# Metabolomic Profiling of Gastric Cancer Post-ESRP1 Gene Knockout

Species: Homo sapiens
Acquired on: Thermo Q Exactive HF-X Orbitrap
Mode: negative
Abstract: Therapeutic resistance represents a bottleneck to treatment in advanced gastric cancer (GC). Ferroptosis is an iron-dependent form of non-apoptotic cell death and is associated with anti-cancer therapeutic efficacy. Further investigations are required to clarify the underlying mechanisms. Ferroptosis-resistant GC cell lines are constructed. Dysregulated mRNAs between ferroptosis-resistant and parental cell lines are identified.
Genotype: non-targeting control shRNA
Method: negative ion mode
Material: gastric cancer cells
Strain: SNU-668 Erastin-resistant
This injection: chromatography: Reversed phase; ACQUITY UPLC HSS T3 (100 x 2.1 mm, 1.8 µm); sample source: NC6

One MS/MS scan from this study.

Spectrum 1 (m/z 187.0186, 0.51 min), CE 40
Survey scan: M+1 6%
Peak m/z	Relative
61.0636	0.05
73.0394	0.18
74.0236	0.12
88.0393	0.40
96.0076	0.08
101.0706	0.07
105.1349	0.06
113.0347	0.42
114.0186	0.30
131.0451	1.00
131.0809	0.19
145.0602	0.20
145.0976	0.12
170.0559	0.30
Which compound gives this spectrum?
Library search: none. Tentative formulas, best first: C6H7N2O3S- (score 0.26, explains 44%).
